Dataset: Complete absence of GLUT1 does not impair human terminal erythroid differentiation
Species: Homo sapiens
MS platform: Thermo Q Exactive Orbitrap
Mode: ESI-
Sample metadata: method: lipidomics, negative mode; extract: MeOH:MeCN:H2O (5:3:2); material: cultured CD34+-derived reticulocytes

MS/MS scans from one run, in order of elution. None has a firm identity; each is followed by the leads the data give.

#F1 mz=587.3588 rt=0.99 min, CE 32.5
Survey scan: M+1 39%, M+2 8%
(91.9746 8) | (92.1003 13) | (112.0895 8) | (169.0255 9) | (220.1460 23) C14H20O2-• | (221.1539 74) C14H21O2- | (236.1049 100) C13H16O4-• | (293.1746 49) C17H25O4- | (309.3190 10) | (371.7157 10) | (383.7164 8) | (478.1446 10)
-> Best ion formula, uncertain: C34H51O8-.

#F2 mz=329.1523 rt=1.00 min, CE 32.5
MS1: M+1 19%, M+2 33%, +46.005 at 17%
(92.0983 8) | (220.1463 23) C14H20O2-• | (221.1542 98) C14H21O2- | (236.1050 100) | (293.1759 35) C17H25O4- (loss of HCl)
-> Likely formula C17H26O4 ([M+Cl]-, ion C17H26ClO4-).
Ranked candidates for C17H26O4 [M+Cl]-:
- (3,5-ditert-butyl-4-hydroxyphenyl) 3-hydroxypropanoate, CC(C)(C)c1cc(OC(=O)CCO)cc(C(C)(C)C)c1O: 16%
- ethyl 2,5-ditert-butyl-3,4-dihydroxybenzoate, CCOC(=O)c1cc(C(C)(C)C)c(O)c(O)c1C(C)(C)C: 6%
- something else: 78%

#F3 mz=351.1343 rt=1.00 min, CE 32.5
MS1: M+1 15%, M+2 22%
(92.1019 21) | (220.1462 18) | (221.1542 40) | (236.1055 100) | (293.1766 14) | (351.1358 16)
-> Best ion formula, uncertain: C17H25ClNaO4-. Another ion of the same compound would help confirm this.
